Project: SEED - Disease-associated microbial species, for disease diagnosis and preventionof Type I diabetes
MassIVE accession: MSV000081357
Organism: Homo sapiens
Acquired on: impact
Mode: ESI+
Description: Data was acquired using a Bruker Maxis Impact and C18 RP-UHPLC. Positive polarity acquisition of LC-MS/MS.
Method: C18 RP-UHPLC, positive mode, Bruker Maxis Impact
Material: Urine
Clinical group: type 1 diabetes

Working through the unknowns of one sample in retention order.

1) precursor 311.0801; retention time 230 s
[156.0761  1000 C6H10N3O2+ / 156.0106  403 C6H6NO2S+ / 108.0438  394 C6H6NO+ / 92.0495  231 C6H6N+ / 311.0800  184 C12H15N4O4S+ precursor / 245.1025  123 C12H13N4O2+ / 154.0601  116 C6H8N3O2+ / 155.0677  88 / 218.0222  85 C6H8N3O4S+ / 173.0573  78]
ID: Likely Sulfadimethoxine, COc1cc(NS(=O)(=O)c2ccc(N)cc2)nc(OC)n1 (C12H14N4O4S, [M+H]+). Class: Benzene and substituted derivatives. (p = 0.79).
Chance of each structure for C12H14N4O4S [M+H]+: Sulfadimethoxine, COc1cc(NS(=O)(=O)c2ccc(N)cc2)nc(OC)n1 (79%); sulphamoprine, COc1cc(OC)nc(NS(=O)(=O)c2ccc(N)cc2)n1 (9%); Sulfadoxine, COc1ncnc(NS(=O)(=O)c2ccc(N)cc2)c1OC (5%); something else (7%)

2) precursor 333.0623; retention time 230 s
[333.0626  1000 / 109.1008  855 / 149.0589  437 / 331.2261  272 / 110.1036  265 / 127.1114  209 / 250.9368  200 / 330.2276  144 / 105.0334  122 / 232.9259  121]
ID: Likely inorganic or metal-containing ion. This scan alone may not settle the call. (p = 0.78)

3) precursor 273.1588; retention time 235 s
[210.1266  1000 C15H16N+ / 144.0800  543 C10H10N+ / 84.0811  308 C5H10N+ / 228.1372  251 C15H18NO+ / 156.0800  235 C11H10N+ / 211.1301  142 / 273.1591  124 C16H21N2O2+ precursor / 158.0962  119 C11H12N+ / 234.9519  80 / 182.0948  79 C13H12N+]
ID: Tentative composition C16H21N2O2+. This scan alone may not settle the call. (p = 0.78)

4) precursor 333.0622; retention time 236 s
[149.0588  1000 C9H9O2+ / 250.9368  289 / 105.0332  269 C7H5O+ / 232.9284  245 / 214.9173  159 / 226.1227  123 / 258.9617  99 / 331.2289  97 / 109.1003  95 C8H13+ / 222.9436  89]
ID: Likely Sulfadimethoxine, COc1cc(NS(=O)(=O)c2ccc(N)cc2)nc(OC)n1 (C12H14N4O4S, [M+Na]+). Class: Benzene and substituted derivatives. Another ion of the same compound would help confirm this. (p = 0.74)

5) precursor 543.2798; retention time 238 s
[331.2257  1000 C21H31O3+ / 271.2038  672 C19H27O+ / 313.2151  423 C21H29O2+ / 347.2211  298 C21H31O4+ / 141.0175  288 C6H5O4+ / 332.2285  261 / 253.1937  248 C19H25+ / 329.2105  216 C21H29O3+ / 295.2054  147 C21H27O+ / 283.2047  135 C20H27O+]
ID: Tentatively Cortolone-3-glucuronide, CC12CC(OC3OC(C(=O)O)C(O)C(O)C3O)CCC1CCC1C2C(=O)CC2(C)C1CCC2(O)C(O)CO or a related isomer (C27H42O11, [M+H]+). Class: Steroids and steroid derivatives. (p = 0.51).
Chance of each structure for C27H42O11 [M+H]+: CC12CCC(OC3OC(C(=O)O)C(O)C(O)C3O)CC1CCC1C2C(=O)CC2(C)C1CCC2(O)C(O)CO (23%); Cortolone-3-glucuronide, CC12CC(OC3OC(C(=O)O)C(O)C(O)C3O)CCC1CCC1C2C(=O)CC2(C)C1CCC2(O)C(O)CO (13%); CC12CCC(O)CC1CCC1C2C(O)CC2(C)C1CCC2(O)C(=O)COC1OC(C(=O)O)C(O)C(O)C1O (5%); something else (59%)

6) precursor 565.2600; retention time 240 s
[565.2614  1000 C27H42NaO11+ precursor / 389.2292  985 C21H34NaO5+ / 387.2137  359 / 199.0195  300 / 390.2330  255 / 563.2482  106 / 388.2156  74 / 446.8637  69 / 407.2406  66 / 428.8517  59]
ID: Likely formula C27H42O11 ([M+Na]+, ion C27H42NaO11+). Class: Steroids and steroid derivatives. This scan alone may not settle the call. (p = 0.92).
Chance of each structure for C27H42O11 [M+Na]+: Cortolone-3-glucuronide, CC12CC(OC3OC(C(=O)O)C(O)C(O)C3O)CCC1CCC1C2C(=O)CC2(C)C1CCC2(O)C(O)CO (19%); CC12CCC(O)CC1CCC1C2C(O)CC2(C)C1CCC2(O)C(=O)COC1OC(C(=O)O)C(O)C(O)C1O (10%); CC12CCC(OC3OC(C(=O)O)C(O)C(O)C3O)CC1CCC1C2C(O)CC2(C)C1CCC2(O)C(=O)CO (7%); CC12CC(=O)C(OC3OC(C(=O)O)C(O)C(O)C3O)CC1CCC1C2C(O)CC2(C)C1CCC2(O)CCO (5%); something else (59%)

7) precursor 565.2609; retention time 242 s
[565.2607  1000 C27H42NaO11+ precursor / 389.2286  772 C21H34NaO5+ / 390.2326  249 / 199.0186  165 / 387.2144  144 / 446.8639  92 / 348.1452  75 / 428.8543  75 / 407.2407  61 / 563.2526  57]
ID: Tentative composition C27H42NaO11+. This scan alone may not settle the call. (p = 0.72).
Chance of each structure for C27H42O11 [M+Na]+: Cortolone-3-glucuronide, CC12CC(OC3OC(C(=O)O)C(O)C(O)C3O)CCC1CCC1C2C(=O)CC2(C)C1CCC2(O)C(O)CO (29%); CC12CCC(O)CC1CCC1C2C(O)CC2(C)C1CCC2(O)C(=O)COC1OC(C(=O)O)C(O)C(O)C1O (4%); CC12CCC(OC3OC(C(=O)O)C(O)C(O)C3O)CC1CCC1C2C(O)CC2(C)C1CCC2(O)C(=O)CO (3%); something else (64%)

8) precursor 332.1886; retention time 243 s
[149.0591  1000 C9H9O2+ / 173.1312  594 C13H17+ / 201.1245  394 / 159.1156  383 C12H15+ / 107.0851  361 C8H11+ / 219.1370  355 C14H19O2+ / 191.1423  335 C13H19O+ / 105.0333  321 C7H5O+ / 85.0276  300 C4H5O2+ / 135.0781  292]
ID: Tentative composition C16H30NO4S+. This scan alone may not settle the call. (p = 0.87)

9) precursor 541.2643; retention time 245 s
[347.2204  1000 C21H31O4+ / 329.2102  960 C21H29O3+ / 311.1989  297 C21H27O2+ / 330.2131  223 / 348.2236  213 / 269.1882  171 C19H25O+ / 271.2048  133 C19H27O+ / 299.1993  130 C20H27O2+ / 149.1310  121 C11H17+ / 141.0194  94]
ID: Tentatively CC12CCC(OC3OC(C(=O)O)C(O)C(O)C3O)CC1CCC1C2C(=O)CC2(C)C1CCC2(O)C(=O)CO or a related isomer (C27H40O11, [M+H]+). Class: Steroids and steroid derivatives. (p = 0.51).
Chance of each structure for C27H40O11 [M+H]+: CC12CCC(OC3OC(C(=O)O)C(O)C(O)C3O)CC1CCC1C2C(=O)CC2(C)C1CCC2(O)C(=O)CO (33%); CC12CCC(O)CC1CCC1C2C(=O)CC2(C)C1CCC2(O)C(=O)COC1OC(C(=O)O)C(O)C(O)C1O (23%); something else (44%)

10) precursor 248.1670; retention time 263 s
[135.1165  1000 C10H15+ / 153.1263  659 C10H17O+ / 107.0849  515 C8H11+ / 97.0652  441 C6H9O+ / 83.0858  275 C6H11+ / 93.0699  255 C7H9+ / 109.1014  246 C8H13+ / 95.0853  182 C7H11+ / 81.0705  182 C6H9+ / 69.0697  166 C5H9+]
ID: Ion formula C12H26NO2S+; adduct and structure open. This scan alone may not settle the call. (p = 0.96)

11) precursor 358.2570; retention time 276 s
[358.2572  1000 C19H36NO5+ precursor / 137.1310  778 / 95.0856  704 C7H11+ / 155.1415  596 C10H19O+ / 81.0697  316 C6H9+ / 144.1011  167 C7H14NO2+ / 85.0275  147 C4H5O2+ / 299.1831  80 C16H27O5+ / 153.1275  68 C10H17O+ / 105.0329  56 C7H5O+]
ID: Likely formula C19H35NO5 ([M+H]+, ion C19H36NO5+). (p = 0.78)

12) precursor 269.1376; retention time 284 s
[209.1163  1000 C12H17O3+ / 153.0538  289 C8H9O3+ / 210.1180  106 / 139.0370  99 / 135.0412  76 / 98.9749  54 / 154.0580  42]
ID: Tentatively CCCCCc1oc(CCC(=O)O)c(C(=O)O)c1C (C14H20O5, [M+H]+). (p = 0.62).
Chance of each structure for C14H20O5 [M+H]+: CCCCCc1oc(CCC(=O)O)c(C(=O)O)c1C (62%); something else (38%)

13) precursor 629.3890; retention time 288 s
[133.0858  1000 C6H13O3+ / 177.1122  600 C8H17O4+ / 89.0600  554 C4H9O2+ / 381.3168  552 / 399.3268  433 / 124.0804  383 / 144.0775  310 / 166.0900  298 / 221.1375  273 C10H21O5+ / 146.0940  271]
ID: Likely formula C33H56O11 ([M+H]+, ion C33H57O11+). Another ion of the same compound would help confirm this. (p = 0.76)

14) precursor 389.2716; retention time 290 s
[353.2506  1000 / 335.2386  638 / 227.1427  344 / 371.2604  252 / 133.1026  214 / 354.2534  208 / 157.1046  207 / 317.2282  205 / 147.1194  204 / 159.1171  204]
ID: Losses from the precursor: H2O to 371.2604, 2 H2O to 353.2506, 3 H2O to 335.2386.

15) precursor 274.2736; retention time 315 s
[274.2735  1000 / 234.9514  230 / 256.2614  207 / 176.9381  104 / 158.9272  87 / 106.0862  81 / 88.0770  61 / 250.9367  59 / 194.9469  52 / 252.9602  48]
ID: Ion formula C16H36NO2+; adduct and structure open.

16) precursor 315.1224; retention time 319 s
[149.0598  1000 C9H9O2+ / 105.0347  296 / 250.9385  155 / 158.9261  103 / 176.9344  102 / 156.0773  85 / 186.9216  76 / 194.9494  74 / 222.9431  64 / 84.9608  54]
ID: Likely Diethylene glycol dibenzoate, O=C(OCCOCCOC(=O)c1ccccc1)c1ccccc1 (C18H18O5, [M+H]+). This scan alone may not settle the call. (p = 0.82).
Chance of each structure for C18H18O5 [M+H]+: Diethylene glycol dibenzoate, O=C(OCCOCCOC(=O)c1ccccc1)c1ccccc1 (82%); something else (18%)

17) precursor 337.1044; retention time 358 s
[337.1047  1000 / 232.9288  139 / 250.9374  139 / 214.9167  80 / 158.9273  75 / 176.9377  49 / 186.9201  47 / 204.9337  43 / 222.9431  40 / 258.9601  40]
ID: Tentative composition C18H18NaO5+. This scan alone may not settle the call.

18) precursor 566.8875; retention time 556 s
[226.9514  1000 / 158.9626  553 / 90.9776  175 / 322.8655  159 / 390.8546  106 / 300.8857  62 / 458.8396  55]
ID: Likely inorganic or metal-containing ion. (p = 0.80)

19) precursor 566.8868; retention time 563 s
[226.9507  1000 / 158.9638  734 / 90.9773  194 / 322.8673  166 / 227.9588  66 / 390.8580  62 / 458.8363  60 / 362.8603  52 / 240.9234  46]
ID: Likely inorganic or metal-containing ion. (p = 0.80)

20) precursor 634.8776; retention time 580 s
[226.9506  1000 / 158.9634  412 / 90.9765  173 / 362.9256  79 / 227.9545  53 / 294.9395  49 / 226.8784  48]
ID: Likely inorganic or metal-containing ion. (p = 0.80)

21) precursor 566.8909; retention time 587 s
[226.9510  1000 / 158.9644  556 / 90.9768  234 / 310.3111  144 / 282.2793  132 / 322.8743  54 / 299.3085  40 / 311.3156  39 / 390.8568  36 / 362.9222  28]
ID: Likely inorganic or metal-containing ion. (p = 0.80)

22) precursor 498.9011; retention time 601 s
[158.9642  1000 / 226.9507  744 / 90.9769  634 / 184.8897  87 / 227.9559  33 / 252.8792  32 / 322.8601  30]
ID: Likely salt cluster ion: C7H3O10F6Na6+. (p = 0.96)

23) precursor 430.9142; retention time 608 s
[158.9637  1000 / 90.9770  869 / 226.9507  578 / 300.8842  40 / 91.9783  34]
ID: Likely salt cluster ion: C6H6O12Na7+. (p = 0.84)

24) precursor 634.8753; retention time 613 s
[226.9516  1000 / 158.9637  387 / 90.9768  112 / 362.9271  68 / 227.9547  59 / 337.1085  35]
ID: Likely inorganic or metal-containing ion. (p = 0.80)

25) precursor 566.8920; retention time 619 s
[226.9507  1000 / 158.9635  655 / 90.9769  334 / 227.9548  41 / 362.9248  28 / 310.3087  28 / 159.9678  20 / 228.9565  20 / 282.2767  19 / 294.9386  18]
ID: Likely inorganic or metal-containing ion. (p = 0.80)

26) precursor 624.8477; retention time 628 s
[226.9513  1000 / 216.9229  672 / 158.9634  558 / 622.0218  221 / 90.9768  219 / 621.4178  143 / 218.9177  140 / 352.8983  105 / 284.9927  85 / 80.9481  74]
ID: Likely inorganic or metal-containing ion. (p = 0.80)

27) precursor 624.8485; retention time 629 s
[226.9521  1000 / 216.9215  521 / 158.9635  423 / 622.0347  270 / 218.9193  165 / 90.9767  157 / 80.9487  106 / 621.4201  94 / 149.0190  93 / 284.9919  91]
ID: Likely inorganic or metal-containing ion. (p = 0.80)

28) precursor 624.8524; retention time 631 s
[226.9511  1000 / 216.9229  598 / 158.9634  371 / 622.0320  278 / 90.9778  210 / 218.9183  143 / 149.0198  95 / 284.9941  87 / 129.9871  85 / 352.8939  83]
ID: Likely inorganic or metal-containing ion. (p = 0.80)

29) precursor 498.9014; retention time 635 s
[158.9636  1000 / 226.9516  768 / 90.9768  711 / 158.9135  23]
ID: Likely salt cluster ion: C7H3O10F6Na6+. (p = 0.96)

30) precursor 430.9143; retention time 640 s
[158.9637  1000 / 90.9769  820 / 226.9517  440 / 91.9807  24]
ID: Likely salt cluster ion: C6H6O12Na7+. (p = 0.84)

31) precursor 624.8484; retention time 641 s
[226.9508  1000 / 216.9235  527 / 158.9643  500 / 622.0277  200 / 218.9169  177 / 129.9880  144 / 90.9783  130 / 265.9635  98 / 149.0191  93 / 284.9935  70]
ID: Likely inorganic or metal-containing ion. (p = 0.80)

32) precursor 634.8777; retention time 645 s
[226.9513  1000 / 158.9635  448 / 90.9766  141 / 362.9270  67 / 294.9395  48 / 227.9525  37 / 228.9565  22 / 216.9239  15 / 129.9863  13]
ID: Likely inorganic or metal-containing ion. (p = 0.80)

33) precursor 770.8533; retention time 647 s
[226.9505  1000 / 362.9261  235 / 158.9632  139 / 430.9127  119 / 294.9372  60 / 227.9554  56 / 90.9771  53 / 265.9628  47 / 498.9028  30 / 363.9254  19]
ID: Likely salt cluster ion: C11H7O18F6Na10+. This scan alone may not settle the call. (p = 0.75)

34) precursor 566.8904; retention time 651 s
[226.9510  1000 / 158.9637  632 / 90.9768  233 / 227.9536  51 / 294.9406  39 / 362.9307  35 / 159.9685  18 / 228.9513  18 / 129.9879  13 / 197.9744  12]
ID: Likely inorganic or metal-containing ion. (p = 0.80)
